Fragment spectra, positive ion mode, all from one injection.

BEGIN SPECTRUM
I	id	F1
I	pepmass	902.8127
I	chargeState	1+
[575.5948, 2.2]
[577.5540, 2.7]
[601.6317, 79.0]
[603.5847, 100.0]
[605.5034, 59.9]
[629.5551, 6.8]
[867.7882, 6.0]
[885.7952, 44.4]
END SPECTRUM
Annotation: Composition C57H108NO6+; not identified further. Observed at 1687 s.

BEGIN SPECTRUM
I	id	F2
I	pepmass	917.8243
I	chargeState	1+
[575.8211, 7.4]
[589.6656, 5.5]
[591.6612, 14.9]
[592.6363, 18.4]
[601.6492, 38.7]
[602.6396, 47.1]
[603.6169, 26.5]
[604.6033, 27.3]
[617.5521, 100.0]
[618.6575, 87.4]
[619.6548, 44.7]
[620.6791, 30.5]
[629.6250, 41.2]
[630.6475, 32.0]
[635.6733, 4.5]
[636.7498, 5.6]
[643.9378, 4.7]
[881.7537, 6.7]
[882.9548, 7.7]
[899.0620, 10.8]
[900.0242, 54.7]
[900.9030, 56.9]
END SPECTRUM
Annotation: Best ion formula, uncertain: C57H109N2O6+. This scan alone may not settle the call. Observed at 1687 s.

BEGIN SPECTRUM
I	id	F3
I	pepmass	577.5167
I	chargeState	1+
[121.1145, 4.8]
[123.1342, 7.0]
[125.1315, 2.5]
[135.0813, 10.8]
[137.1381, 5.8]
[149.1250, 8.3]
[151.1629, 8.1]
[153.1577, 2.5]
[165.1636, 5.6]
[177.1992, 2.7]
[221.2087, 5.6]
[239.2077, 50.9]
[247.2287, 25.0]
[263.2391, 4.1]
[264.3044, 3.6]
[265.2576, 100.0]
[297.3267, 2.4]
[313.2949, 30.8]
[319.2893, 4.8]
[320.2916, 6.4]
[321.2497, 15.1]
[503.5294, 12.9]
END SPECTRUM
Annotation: Best ion formula, uncertain: C37H69O4+. This scan alone may not settle the call. Much of the strong signal is not assigned to this ion. Observed at 1687 s.

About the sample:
Source: Homo sapiens
Preparation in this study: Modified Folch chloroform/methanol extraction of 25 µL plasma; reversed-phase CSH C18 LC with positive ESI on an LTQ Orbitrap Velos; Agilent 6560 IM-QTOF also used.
Extract: modified Folch chloroform/methanol
Method: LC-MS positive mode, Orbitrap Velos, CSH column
Material: plasma
Title: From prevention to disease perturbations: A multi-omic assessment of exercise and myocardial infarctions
